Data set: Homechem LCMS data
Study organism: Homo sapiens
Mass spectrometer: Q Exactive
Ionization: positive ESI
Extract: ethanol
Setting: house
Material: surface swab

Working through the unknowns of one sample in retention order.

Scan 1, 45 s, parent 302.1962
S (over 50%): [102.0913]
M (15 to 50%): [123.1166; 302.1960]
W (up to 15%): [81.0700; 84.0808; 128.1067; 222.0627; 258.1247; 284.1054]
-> [M+H]+ of C15H27NO5; best candidate, uncertain: CC1(C)CC(OC(=O)CCC(=O)O)CC(C)(C)N1CCO.
Peak formulas, by exact mass: 302.1960 = C15H28NO5+ precursor; 128.1067 = C7H14NO+; 123.1166 = C9H15+; 102.0913 = C5H12NO+; 84.0808 = C5H10N+; 81.0700 = C6H9+
Structure candidates for C15H27NO5 [M+H]+, most likely first: CC1(C)CC(OC(=O)CCC(=O)O)CC(C)(C)N1CCO 53%; CC1(C)CC(O)CC(C)(C)N1CCOC(=O)CCC(=O)O 7%; CCON1C(C)(C)CC(OC(=O)CCC(=O)O)CC1(C)C 3%; something else 37%

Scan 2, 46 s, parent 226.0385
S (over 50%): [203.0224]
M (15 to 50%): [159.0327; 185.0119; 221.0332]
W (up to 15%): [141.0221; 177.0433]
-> Reads as calcium adduct ion (CaC8H12NO4+).

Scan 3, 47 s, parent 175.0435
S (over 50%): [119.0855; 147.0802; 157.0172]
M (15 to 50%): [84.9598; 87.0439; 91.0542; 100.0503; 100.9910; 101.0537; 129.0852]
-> Low-mass fragments fit 87.0439 C4H7O2+. Formula: undetermined. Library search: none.

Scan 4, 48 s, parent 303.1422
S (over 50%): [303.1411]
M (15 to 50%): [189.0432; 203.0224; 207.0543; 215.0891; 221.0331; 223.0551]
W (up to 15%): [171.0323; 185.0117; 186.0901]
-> Formula: undetermined. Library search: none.

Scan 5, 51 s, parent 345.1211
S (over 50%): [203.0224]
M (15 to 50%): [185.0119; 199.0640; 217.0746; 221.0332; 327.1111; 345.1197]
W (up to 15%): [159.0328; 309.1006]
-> Precursor loses H2O to 327.1111, C6H10O4 to 199.0640. Formula candidates: C12H27O7P2+ (score 0.65, explains 95%); C15H22ClN2O5+ (score 0.08, explains 90%). Top candidate: [M+H]+ of C12H26O7P2. Under C12H27O7P2+: fragment formulas: 327.1111 C12H25O6P2+, 309.1006 C12H23O5P2+, 221.0332 C4H15O6P2+, 217.0746 C6H19O4P2+, 203.0224 C4H13O5P2+, 199.0640 C6H17O3P2+, 185.0119 C4H11O4P2+, 159.0328 C3H13O3P2+. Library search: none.

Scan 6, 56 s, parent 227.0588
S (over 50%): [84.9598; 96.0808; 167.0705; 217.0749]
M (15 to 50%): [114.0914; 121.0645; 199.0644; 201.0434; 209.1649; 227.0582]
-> Precursor loses CO to 199.0644. Low-mass fragments fit 121.0645 C8H9O+, 96.0808 C6H10N+. Formula: undetermined. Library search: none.

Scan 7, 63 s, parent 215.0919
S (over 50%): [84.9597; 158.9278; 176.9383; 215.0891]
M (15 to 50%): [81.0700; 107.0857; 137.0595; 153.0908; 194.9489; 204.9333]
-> Low-mass fragments fit 107.0857 C8H11+, 81.0700 C6H9+. Formula: undetermined. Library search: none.

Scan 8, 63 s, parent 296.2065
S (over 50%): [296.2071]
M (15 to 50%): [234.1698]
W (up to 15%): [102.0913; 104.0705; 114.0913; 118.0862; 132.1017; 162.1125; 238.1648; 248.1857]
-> Ion formula probably C13H30NO6+.
Peak formulas, by exact mass: 296.2071 = C13H30NO6+ precursor; 248.1857 = C12H26NO4+ loss of CH4O2; 238.1648 = C10H24NO5+ loss of C3H6O; 234.1698 = C11H24NO4+ loss of C2H6O2; 162.1125 = C7H16NO3+; 132.1017 = C6H14NO2+; 118.0862 = C5H12NO2+; 114.0913 = C6H12NO+; 104.0705 = C4H10NO2+; 102.0913 = C5H12NO+

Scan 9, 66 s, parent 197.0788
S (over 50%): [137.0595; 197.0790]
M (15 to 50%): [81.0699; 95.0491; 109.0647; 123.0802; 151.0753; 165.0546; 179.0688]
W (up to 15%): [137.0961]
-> C8H14NaO4+; most likely C8H14O4 as [M+Na]+. No structure assigned. This scan alone may not settle the call.
Peak formulas, by exact mass: 197.0790 = C8H14NaO4+ precursor; 137.0595 = C8H9O2+ loss of H5NaO2; 123.0802 = C8H11O+ loss of H3NaO3; 109.0647 = C7H9O+ loss of CH5NaO3; 95.0491 = C6H7O+; 81.0699 = C6H9+

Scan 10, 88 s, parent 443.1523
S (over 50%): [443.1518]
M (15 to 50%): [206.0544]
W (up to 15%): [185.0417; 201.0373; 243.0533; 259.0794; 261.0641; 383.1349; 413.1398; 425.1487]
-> Ion formula probably C18H28NaO11+.
Peak formulas, by exact mass: 443.1518 = C18H28NaO11+ precursor; 413.1398 = C17H26NaO10+ loss of CH2O; 383.1349 = C18H23O9+ loss of H5NaO2; 259.0794 = C9H16NaO7+; 206.0544 = C9H11NaO4+•; 201.0373 = C6H10NaO6+; 185.0417 = C6H10NaO5+

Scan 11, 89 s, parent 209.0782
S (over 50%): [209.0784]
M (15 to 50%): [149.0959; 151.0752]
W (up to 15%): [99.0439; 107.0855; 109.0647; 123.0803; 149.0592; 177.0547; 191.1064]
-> Low-mass fragments fit 123.0803 C8H11O+, 109.0647 C7H9O+, 107.0855 C8H11+, 99.0439 C5H7O2+. Formula: undetermined. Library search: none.

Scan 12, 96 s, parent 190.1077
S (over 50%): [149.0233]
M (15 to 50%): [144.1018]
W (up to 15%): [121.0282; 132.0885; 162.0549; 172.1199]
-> Ion formula C8H16NO4+; adduct and structure open. Much of the strong signal is not assigned to this ion.

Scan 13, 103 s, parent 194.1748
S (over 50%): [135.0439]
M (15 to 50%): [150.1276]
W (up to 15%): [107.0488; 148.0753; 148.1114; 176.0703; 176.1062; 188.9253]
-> Formula: undetermined. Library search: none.

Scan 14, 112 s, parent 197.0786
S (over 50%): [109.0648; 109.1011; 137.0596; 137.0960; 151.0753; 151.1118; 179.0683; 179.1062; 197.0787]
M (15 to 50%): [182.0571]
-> Ion formula probably C8H14NaO4+. This ion alone may not settle the call.

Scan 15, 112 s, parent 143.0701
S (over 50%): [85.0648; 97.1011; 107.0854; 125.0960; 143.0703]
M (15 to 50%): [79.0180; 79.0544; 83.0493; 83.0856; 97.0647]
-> Ion formula C7H11O3+; adduct and structure open.
Peak formulas, by exact mass: 143.0703 = C7H11O3+ precursor; 97.0647 = C6H9O+ loss of CH2O2; 85.0648 = C5H9O+ loss of C2H2O2; 83.0493 = C5H7O+ loss of C2H4O2; 79.0544 = C6H7+ loss of CH2O2 + H2O; 79.0180 = C5H3O+ loss of C2H8O2

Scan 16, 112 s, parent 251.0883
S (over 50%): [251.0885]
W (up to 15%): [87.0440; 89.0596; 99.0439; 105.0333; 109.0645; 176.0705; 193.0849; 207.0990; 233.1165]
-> Ion formula probably C11H16NaO5+. This ion alone may not settle the call.
Peak formulas, by exact mass: 251.0885 = C11H16NaO5+ precursor; 207.0990 = C10H16NaO3+ loss of CO2; 193.0849 = C11H13O3+ loss of H3NaO2; 109.0645 = C7H9O+; 105.0333 = C7H5O+; 99.0439 = C5H7O2+; 89.0596 = C4H9O2+; 87.0440 = C4H7O2+

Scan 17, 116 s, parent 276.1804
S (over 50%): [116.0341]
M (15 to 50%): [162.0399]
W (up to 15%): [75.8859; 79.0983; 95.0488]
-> Ion formula probably C13H26NO5+.
Peak formulas, by exact mass: 162.0399 = C5H8NO5+; 116.0341 = C4H6NO3+; 95.0488 = C6H7O+
Structure candidates for C13H25NO5 [M+H]+, most likely first: CCCCOC(=O)CCNC(=O)C(O)C(C)(C)CO 26%; CC(C)COC(=O)CCNC(=O)C(O)C(C)(C)CO 7%; hexyl 3-(2-methoxyethoxycarbonylamino)propanoate, CCCCCCOC(=O)CCNC(=O)OCCOC 3%; something else 64%

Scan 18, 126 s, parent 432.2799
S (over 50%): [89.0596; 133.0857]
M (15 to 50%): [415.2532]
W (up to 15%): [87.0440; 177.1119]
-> [M+NH4]+ of C18H38O10, probably Nonaethylene glycol, OCCOCCOCCOCCOCCOCCOCCOCCOCCO. Class: Organooxygen compounds.
Peak formulas, by exact mass: 415.2532 = C18H39O10+ loss of NH3; 177.1119 = C8H17O4+; 133.0857 = C6H13O3+; 89.0596 = C4H9O2+; 87.0440 = C4H7O2+
Structure candidates for C18H38O10 [M+NH4]+, most likely first: Nonaethylene glycol, OCCOCCOCCOCCOCCOCCOCCOCCOCCO 88%; something else 12%

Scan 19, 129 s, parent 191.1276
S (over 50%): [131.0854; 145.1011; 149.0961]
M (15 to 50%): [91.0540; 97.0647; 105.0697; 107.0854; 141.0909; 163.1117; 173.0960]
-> Ion formula C9H19O4+; adduct and structure open. This ion alone may not settle the call.

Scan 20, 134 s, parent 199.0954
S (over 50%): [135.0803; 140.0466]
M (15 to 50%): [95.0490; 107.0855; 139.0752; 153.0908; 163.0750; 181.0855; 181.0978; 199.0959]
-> C10H15O4+; most likely C10H14O4 as [M+H]+. No structure assigned. This scan alone may not settle the call.
Peak formulas, by exact mass: 199.0959 = C10H15O4+ precursor; 181.0855 = C10H13O3+ loss of H2O; 163.0750 = C10H11O2+ loss of 2 H2O; 153.0908 = C9H13O2+ loss of CH2O2; 140.0466 = C7H8O3+•; 139.0752 = C8H11O2+ loss of C2H4O2; 135.0803 = C9H11O+ loss of CH2O2 + H2O; 107.0855 = C8H11+ loss of C2H4O4; 95.0490 = C6H7O+

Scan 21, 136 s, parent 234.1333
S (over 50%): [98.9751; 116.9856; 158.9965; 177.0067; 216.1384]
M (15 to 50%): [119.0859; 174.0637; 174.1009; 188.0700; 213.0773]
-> Ion formula probably C10H20NO5+. This scan alone may not settle the call.

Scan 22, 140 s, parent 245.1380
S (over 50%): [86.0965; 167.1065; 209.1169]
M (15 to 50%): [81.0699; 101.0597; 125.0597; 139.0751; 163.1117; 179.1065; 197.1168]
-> Precursor loses 2 H2O to 209.1169. Low-mass fragments fit 125.0597 C7H9O2+, 101.0597 C5H9O2+, 86.0965 C5H12N+, 81.0699 C6H9+. Formula: undetermined. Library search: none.

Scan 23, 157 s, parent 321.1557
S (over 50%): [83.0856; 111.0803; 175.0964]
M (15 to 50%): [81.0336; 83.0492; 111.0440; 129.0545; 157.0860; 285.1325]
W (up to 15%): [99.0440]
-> C14H25O8+; most likely C14H24O8 as [M+H]+. No structure assigned. Class: Hydroxy acids and derivatives.
Peak formulas, by exact mass: 285.1325 = C14H21O6+ loss of 2 H2O; 175.0964 = C8H15O4+; 157.0860 = C8H13O3+; 129.0545 = C6H9O3+; 111.0803 = C7H11O+; 111.0440 = C6H7O2+; 99.0440 = C5H7O2+; 83.0856 = C6H11+; 83.0492 = C5H7O+; 81.0336 = C5H5O+

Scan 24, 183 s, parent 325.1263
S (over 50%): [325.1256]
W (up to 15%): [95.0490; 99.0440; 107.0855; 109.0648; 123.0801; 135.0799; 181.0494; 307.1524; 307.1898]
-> C14H22NaO7+; most likely C14H22O7 as [M+Na]+. No structure assigned. This ion alone may not settle the call.
Peak formulas, by exact mass: 325.1256 = C14H22NaO7+ precursor; 181.0494 = C9H9O4+; 135.0799 = C9H11O+; 123.0801 = C8H11O+; 109.0648 = C7H9O+; 107.0855 = C8H11+; 99.0440 = C5H7O2+; 95.0490 = C6H7O+

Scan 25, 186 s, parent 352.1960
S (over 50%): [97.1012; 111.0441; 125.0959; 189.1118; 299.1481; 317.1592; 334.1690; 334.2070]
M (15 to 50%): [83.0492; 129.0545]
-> C15H30NO8+; most likely C15H26O8 as [M+NH4]+. No structure assigned. This scan alone may not settle the call.
Peak formulas, by exact mass: 317.1592 = C15H25O7+ loss of H2O + NH3; 299.1481 = C15H23O6+ loss of 2 H2O + NH3; 189.1118 = C9H17O4+; 129.0545 = C6H9O3+; 125.0959 = C8H13O+; 111.0441 = C6H7O2+; 97.1012 = C7H13+; 83.0492 = C5H7O+

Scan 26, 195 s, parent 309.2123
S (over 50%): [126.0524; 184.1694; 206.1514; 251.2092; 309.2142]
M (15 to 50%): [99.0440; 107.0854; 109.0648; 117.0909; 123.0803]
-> Low-mass fragments fit 109.0648 C7H9O+, 107.0854 C8H11+, 99.0440 C5H7O2+. Formula: undetermined. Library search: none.

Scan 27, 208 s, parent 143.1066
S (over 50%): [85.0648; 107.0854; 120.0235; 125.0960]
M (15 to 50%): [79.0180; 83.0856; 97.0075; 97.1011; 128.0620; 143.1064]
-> C8H15O2+; most likely C8H14O2 as [M+H]+. No structure assigned.
Peak formulas, by exact mass: 143.1064 = C8H15O2+ precursor; 125.0960 = C8H13O+ loss of H2O; 107.0854 = C8H11+ loss of 2 H2O; 97.1011 = C7H13+ loss of CH2O2; 85.0648 = C5H9O+ loss of C3H6O; 83.0856 = C6H11+ loss of C2H4O2

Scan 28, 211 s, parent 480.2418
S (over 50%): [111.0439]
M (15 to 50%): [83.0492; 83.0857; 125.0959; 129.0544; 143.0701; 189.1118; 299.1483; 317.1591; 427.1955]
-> Low-mass fragments fit 143.0701 C7H11O3+, 129.0544 C6H9O3+, 125.0959 C8H13O+, 111.0439 C6H7O2+, 83.0857 C6H11+, 83.0492 C5H7O+. Formula candidates: C21H38NO11+ (score 0.28, explains 100%). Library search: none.

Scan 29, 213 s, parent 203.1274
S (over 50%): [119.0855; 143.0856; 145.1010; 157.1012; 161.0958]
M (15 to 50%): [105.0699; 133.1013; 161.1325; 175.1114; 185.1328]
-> Ion formula C10H19O4+; adduct and structure open. This ion alone may not settle the call.

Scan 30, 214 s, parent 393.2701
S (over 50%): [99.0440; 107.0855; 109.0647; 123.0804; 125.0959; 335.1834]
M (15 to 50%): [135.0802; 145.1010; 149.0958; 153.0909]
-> Low-mass fragments fit 149.0958 C10H13O+, 145.1010 C11H13+, 135.0802 C9H11O+, 125.0959 C8H13O+, 123.0804 C8H11O+, 109.0647 C7H9O+, 107.0855 C8H11+, 99.0440 C5H7O2+. Formula: undetermined. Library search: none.

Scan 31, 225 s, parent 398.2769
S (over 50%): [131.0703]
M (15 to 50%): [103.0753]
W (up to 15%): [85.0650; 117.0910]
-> C18H40NO8+; most likely C18H36O8 as [M+NH4]+. No structure assigned. Class: Organooxygen compounds.
Peak formulas, by exact mass: 131.0703 = C6H11O3+; 117.0910 = C6H13O2+; 103.0753 = C5H11O2+; 85.0650 = C5H9O+

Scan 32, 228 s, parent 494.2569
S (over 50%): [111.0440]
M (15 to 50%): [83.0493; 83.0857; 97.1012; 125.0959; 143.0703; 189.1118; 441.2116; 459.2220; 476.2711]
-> Ion formula probably C22H40NO11+.
Peak formulas, by exact mass: 459.2220 = C22H35O10+ loss of H2O + NH3; 441.2116 = C22H33O9+ loss of 2 H2O + NH3; 189.1118 = C9H17O4+; 143.0703 = C7H11O3+; 125.0959 = C8H13O+; 111.0440 = C6H7O2+; 97.1012 = C7H13+; 83.0857 = C6H11+; 83.0493 = C5H7O+

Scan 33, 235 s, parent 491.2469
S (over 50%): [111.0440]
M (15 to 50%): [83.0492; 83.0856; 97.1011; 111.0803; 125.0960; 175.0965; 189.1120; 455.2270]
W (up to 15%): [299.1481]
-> C23H39O11+; most likely C23H38O11 as [M+H]+. No structure assigned.
Peak formulas, by exact mass: 455.2270 = C23H35O9+ loss of 2 H2O; 299.1481 = C15H23O6+; 189.1120 = C9H17O4+; 175.0965 = C8H15O4+; 125.0960 = C8H13O+; 111.0803 = C7H11O+; 111.0440 = C6H7O2+; 97.1011 = C7H13+; 83.0856 = C6H11+; 83.0492 = C5H7O+

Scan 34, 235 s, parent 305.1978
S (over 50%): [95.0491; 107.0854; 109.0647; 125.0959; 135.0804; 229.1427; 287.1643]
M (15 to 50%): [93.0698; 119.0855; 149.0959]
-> Low-mass fragments fit 125.0959 C8H13O+, 119.0855 C9H11+, 107.0854 C8H11+, 95.0491 C6H7O+, 93.0698 C7H9+. Formula: undetermined. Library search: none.
